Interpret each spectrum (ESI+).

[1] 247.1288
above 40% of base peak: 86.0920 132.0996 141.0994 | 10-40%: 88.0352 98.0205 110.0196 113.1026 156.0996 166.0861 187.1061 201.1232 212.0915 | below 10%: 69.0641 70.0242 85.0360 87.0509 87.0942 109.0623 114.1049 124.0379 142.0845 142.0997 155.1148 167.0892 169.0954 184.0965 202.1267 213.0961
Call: Composition C10H19N2O5+; not identified further. This scan alone may not settle the call. It comes off at 1.0 min.

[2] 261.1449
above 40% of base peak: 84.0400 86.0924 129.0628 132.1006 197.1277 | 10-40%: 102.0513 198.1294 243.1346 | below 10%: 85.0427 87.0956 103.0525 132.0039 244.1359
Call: Composition C11H21N2O5+; not identified further. This scan alone may not settle the call. It comes off at 1.0 min.

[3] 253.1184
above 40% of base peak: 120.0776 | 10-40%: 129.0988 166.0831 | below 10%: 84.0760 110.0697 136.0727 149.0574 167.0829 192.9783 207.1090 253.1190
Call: Tentatively Ser-phe, NC(CO)C(=O)NC(Cc1ccccc1)C(=O)O or a related isomer (C12H16N2O4, [M+H]+). Class: Carboxylic acids and derivatives. Confidence 0.66. It comes off at 1.5 min.
Ranked candidates for C12H16N2O4 [M+H]+: Ser-phe, NC(CO)C(=O)NC(Cc1ccccc1)C(=O)O, p=66%; other, p=34%

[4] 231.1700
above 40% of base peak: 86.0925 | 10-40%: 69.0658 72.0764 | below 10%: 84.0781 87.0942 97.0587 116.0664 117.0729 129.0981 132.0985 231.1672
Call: Tentative composition C11H23N2O3+. This scan alone may not settle the call. Much of the strong signal is not assigned to this ion. It comes off at 1.6 min.

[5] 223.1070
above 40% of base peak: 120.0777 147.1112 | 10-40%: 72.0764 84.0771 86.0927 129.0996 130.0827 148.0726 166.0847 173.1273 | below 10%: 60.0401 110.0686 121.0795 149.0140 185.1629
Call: Composition C11H15N2O3+; not identified further. This scan alone may not settle the call. Much of the strong signal is not assigned to this ion. It comes off at 1.6 min.

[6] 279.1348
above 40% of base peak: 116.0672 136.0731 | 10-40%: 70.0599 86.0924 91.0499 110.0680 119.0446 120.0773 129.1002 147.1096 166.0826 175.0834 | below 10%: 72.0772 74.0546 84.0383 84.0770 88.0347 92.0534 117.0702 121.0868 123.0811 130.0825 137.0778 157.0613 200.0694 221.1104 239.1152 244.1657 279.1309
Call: Likely formula C14H18N2O4 ([M+H]+, ion C14H19N2O4+). Class: Carboxylic acids and derivatives. This scan alone may not settle the call. Confidence 0.77. It comes off at 1.6 min.
Ranked candidates for C14H18N2O4 [M+H]+: tyrosyl-proline, NC(Cc1ccc(O)cc1)C(=O)N1CCCC1C(=O)O, p=14%; C=CCC(NC(=O)C(N)Cc1ccc(O)cc1)C(=O)O, p=3%; other, p=83%
Fragment ions: 91.0499 C2H7N2O2+; 119.0446 C3H7N2O3+; 121.0868 C5H13O3+; 123.0811 C8H11O+; 200.0694 C12H10NO2+ (loss of C2H9NO2); 279.1309 C14H19N2O4+ precursor

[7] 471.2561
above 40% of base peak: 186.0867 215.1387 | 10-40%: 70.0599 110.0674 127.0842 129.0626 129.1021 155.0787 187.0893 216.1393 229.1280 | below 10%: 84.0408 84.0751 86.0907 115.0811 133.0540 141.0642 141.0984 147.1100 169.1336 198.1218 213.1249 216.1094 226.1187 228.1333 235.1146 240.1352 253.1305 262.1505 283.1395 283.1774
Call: Likely formula C20H34N6O7 ([M+H]+, ion C20H35N6O7+). Confidence 0.75. It comes off at 2.9 min.
Fragment ions: 129.1021 C6H13N2O+; 169.1336 C9H17N2O+; 186.0867 C7H12N3O3+; 215.1387 C10H19N2O3+; 216.1094 C7H14N5O3+; 226.1187 C10H16N3O3+; 228.1333 C10H18N3O3+; 229.1280 C9H17N4O3+; 235.1146 C6H15N6O4+; 262.1505 C9H20N5O4+; 283.1395 C12H19N4O4+

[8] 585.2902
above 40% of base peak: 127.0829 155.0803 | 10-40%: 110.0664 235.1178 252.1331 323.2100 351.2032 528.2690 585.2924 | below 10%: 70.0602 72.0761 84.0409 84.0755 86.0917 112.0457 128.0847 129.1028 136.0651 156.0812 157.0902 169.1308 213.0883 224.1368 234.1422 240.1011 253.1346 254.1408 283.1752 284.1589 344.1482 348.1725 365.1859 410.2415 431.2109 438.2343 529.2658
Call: Likely formula C25H40N6O10 ([M+H]+, ion C25H41N6O10+). Confidence 0.71. It comes off at 2.9 min.
Ranked candidates for C25H40N6O10 [M+H]+: CC(C)C(NC(=O)C1CCCN1C(=O)C1CCCN1C(=O)CN)C(=O)NC(CO)C(=O)NC(CCC(=O)O)C(=O)O (in silico), p=18%; other, p=82%
Fragment ions: 129.1028 C6H13N2O+; 155.0803 C7H11N2O2+; 240.1011 C15H14NO2+; 252.1331 C12H18N3O3+; 284.1589 C13H22N3O4+; 323.2100 C21H27N2O+; 344.1482 C19H22NO5+; 365.1859 C22H25N2O3+; 528.2690 C23H38N5O9+ (loss of C2H3NO); 585.2924 C25H41N6O10+ precursor

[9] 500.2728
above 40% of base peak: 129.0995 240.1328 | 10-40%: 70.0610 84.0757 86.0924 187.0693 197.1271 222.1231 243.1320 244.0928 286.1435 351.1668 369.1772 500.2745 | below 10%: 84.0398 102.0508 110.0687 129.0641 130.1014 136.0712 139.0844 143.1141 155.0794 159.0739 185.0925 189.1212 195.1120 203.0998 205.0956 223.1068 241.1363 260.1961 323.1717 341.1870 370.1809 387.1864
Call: Tentative composition C22H38N5O8+. This scan alone may not settle the call. Confidence 0.65. It comes off at 3.0 min.
Fragment ions: 136.0712 C3H10N3O3+; 185.0925 C8H13N2O3+; 195.1120 C10H15N2O2+; 197.1271 C10H17N2O2+; 205.0956 C11H13N2O2+; 222.1231 C11H16N3O2+; 223.1068 C11H15N2O3+; 240.1328 C11H18N3O3+; 244.0928 C9H14N3O5+; 260.1961 C12H26N3O3+; 341.1870 C20H25N2O3+; 387.1864 C16H27N4O7+; 500.2745 C22H38N5O8+ precursor

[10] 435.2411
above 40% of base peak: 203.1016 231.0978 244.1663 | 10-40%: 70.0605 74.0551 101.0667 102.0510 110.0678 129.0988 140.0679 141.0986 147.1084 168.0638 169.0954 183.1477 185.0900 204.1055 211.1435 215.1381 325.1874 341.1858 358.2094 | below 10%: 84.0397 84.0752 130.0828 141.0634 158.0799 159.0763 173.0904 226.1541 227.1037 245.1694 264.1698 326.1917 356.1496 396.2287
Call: Probably not a sample metabolite as such: magnesium adduct ion, MgC15H38N3O8Na+. Confidence 0.59. It comes off at 3.0 min.

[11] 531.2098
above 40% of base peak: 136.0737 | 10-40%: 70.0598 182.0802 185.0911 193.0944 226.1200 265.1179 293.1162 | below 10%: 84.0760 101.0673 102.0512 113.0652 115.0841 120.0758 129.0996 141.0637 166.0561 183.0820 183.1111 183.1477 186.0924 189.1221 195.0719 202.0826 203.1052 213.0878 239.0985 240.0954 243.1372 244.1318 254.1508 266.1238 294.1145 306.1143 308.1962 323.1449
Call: Likely formula C25H30N4O9 ([M+H]+, ion C25H31N4O9+). This scan alone may not settle the call. Confidence 0.75. It comes off at 3.1 min.
Ranked candidates for C25H30N4O9 [M+H]+: NC(Cc1ccc(O)cc1)C(=O)NC(CCC(=O)O)C(=O)NCC(=O)NC(Cc1ccc(O)cc1)C(=O)O (in silico), p=6%; NC(CCC(=O)O)C(=O)NC(Cc1ccc(O)cc1)C(=O)NCC(=O)NC(Cc1ccc(O)cc1)C(=O)O (in silico), p=4%; other, p=90%
Fragment ions: 120.0758 C3H10N3O2+; 182.0802 C9H12NO3+; 183.1111 C9H15N2O2+; 183.1477 C10H19N2O+; 185.0911 C8H13N2O3+; 189.1221 C8H17N2O3+; 195.0719 C4H11N4O5+; 202.0826 C7H12N3O4+; 203.1052 C13H15O2+; 213.0878 C9H13N2O4+; 239.0985 C6H15N4O6+; 240.0954 C10H14N3O4+; 243.1372 C16H19O2+; 244.1318 C15H18NO2+; 265.1179 C13H17N2O4+; 293.1162 C19H17O3+; 308.1962 C16H26N3O3+

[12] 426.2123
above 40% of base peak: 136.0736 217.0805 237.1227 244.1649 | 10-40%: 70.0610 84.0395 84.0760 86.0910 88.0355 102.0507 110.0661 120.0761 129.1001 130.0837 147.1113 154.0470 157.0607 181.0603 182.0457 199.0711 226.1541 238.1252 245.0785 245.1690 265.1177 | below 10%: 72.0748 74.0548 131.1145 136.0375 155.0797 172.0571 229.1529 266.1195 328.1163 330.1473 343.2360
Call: Tentative composition C22H28N5O4+. This scan alone may not settle the call. Confidence 0.63. It comes off at 3.1 min.
Fragment ions: 120.0761 C3H10N3O2+; 157.0607 C6H9N2O3+; 181.0603 C8H9N2O3+; 199.0711 C8H11N2O4+; 226.1541 C11H20N3O2+; 229.1529 C11H21N2O3+; 237.1227 C12H17N2O3+; 244.1649 C11H22N3O3+; 265.1177 C13H17N2O4+; 328.1163 C19H14N5O+ (loss of C3H14O3)

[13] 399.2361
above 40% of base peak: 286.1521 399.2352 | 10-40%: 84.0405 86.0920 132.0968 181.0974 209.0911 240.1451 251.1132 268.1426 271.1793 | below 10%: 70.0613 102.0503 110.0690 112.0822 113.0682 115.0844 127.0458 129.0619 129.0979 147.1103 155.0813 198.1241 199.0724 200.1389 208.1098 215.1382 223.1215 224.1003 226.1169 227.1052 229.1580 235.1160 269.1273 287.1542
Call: Likely formula C17H30N6O5 ([M+H]+, ion C17H31N6O5+). This scan alone may not settle the call. Confidence 0.72. It comes off at 3.1 min.
Fragment ions: 155.0813 C7H11N2O2+; 181.0974 C9H13N2O2+; 209.0911 C10H13N2O3+; 215.1382 C10H19N2O3+; 223.1215 C15H15N2+; 226.1169 C10H16N3O3+; 240.1451 C10H18N5O2+; 251.1132 C11H15N4O3+; 268.1426 C16H18N3O+; 399.2352 C17H31N6O5+ precursor

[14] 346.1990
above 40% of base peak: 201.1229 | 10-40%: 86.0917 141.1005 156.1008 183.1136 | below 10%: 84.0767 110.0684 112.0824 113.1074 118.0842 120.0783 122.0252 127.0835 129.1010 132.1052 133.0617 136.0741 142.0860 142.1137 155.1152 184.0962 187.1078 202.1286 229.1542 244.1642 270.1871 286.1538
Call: Likely formula C15H27N3O6 ([M+H]+, ion C15H28N3O6+). Confidence 0.98. It comes off at 3.2 min.
Ranked candidates for C15H27N3O6 [M+H]+: Asp-Ile-Val, CCC(C)C(NC(=O)C(N)CC(=O)O)C(=O)NC(C(=O)O)C(C)C, p=15%; Asp-Leu-Val, CC(C)CC(NC(=O)C(N)CC(=O)O)C(=O)NC(C(=O)O)C(C)C, p=12%; other, p=73%
Fragment ions: 113.1074 C6H13N2+; 129.1010 C6H13N2O+; 136.0741 C8H10NO+; 141.1005 C7H13N2O+; 142.0860 C7H12NO2+; 156.1008 C8H14NO2+; 183.1136 C9H15N2O2+; 184.0962 C9H14NO3+; 187.1078 C8H15N2O3+; 201.1229 C9H17N2O3+; 229.1542 C11H21N2O3+; 244.1642 C11H22N3O3+

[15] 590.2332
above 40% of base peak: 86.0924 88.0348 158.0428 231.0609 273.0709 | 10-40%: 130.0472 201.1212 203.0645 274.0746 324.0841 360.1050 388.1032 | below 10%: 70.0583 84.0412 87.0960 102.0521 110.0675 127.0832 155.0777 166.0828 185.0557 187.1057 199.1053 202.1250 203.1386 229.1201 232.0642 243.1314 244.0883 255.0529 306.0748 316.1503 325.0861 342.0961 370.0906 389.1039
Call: Likely formula C23H35N5O13 ([M+H]+, ion C23H36N5O13+). Class: Carboxylic acids and derivatives. This scan alone may not settle the call. Confidence 0.85. It comes off at 3.2 min.
Ranked candidates for C23H35N5O13 [M+H]+: CCC(C)C(NC(=O)C(CC(=O)O)NC(=O)C(CC(=O)O)NC(=O)C(CC(=O)O)NC(C)=O)C(=O)NC(C)C(=O)O (in silico), p=15%; other, p=85%
Fragment ions: 166.0828 C4H12N3O4+; 185.0557 C7H9N2O4+; 203.1386 C9H19N2O3+; 231.0609 C8H11N2O6+; 316.1503 C13H22N3O6+; 360.1050 C13H18N3O9+; 370.0906 C14H16N3O9+

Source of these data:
Sample origin: Homo sapiens
Mass spectrometer: maXis
Clinical group: cystic fibrosis
Method: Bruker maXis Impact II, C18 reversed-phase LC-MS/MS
Material: sputum
Extract: ethyl acetate and methanol
Study: Longitudinal CF Sputum Samples
Keywords: Cystic Fibrosis
